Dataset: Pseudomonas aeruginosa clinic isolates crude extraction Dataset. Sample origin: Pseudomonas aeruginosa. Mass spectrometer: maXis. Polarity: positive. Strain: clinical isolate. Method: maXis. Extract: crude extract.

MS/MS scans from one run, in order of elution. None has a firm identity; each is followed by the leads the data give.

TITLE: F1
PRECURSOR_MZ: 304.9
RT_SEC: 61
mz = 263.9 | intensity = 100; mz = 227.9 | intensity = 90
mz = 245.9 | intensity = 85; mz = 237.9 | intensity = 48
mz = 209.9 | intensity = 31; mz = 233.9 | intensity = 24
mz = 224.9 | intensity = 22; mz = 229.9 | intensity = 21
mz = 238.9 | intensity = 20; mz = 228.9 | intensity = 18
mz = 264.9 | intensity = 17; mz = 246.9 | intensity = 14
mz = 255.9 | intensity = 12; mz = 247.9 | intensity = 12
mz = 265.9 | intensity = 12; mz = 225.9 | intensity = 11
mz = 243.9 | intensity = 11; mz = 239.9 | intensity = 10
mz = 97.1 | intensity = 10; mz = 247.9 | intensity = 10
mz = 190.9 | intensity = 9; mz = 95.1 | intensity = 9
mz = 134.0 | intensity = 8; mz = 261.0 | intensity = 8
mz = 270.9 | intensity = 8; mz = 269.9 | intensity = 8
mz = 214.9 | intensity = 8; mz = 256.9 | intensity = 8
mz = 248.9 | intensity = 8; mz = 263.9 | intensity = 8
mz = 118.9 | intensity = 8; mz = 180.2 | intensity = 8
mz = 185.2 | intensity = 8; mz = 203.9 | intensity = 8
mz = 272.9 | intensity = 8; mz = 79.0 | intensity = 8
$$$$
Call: Reads as inorganic or metal-containing ion. Confidence 0.80.

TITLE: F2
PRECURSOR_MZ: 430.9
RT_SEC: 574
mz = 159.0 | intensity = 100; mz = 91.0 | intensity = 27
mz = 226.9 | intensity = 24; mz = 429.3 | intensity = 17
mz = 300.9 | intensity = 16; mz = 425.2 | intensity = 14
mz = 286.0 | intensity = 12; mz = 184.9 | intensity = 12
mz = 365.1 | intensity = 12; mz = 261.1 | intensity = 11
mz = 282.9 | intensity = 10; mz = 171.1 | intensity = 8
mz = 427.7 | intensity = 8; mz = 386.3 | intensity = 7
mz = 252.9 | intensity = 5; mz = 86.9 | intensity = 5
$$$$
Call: Reads as inorganic or metal-containing ion. Confidence 0.65.

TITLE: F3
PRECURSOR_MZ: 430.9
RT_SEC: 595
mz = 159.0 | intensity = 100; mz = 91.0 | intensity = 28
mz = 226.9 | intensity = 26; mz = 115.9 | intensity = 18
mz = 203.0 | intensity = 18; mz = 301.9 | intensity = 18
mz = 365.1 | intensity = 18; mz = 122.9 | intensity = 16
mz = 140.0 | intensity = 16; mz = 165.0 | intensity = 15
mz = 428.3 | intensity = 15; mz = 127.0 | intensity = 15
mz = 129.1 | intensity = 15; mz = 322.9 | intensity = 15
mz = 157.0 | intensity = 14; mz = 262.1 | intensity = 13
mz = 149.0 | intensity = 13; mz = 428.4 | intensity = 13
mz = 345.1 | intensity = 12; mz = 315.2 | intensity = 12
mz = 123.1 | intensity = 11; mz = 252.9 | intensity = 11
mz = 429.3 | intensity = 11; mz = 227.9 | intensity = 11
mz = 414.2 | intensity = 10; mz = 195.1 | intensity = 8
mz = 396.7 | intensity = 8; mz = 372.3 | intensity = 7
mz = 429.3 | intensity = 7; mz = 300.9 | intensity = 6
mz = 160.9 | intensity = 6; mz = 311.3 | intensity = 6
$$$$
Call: Reads as inorganic or metal-containing ion. A better scan would help confirm this. Confidence 0.69.
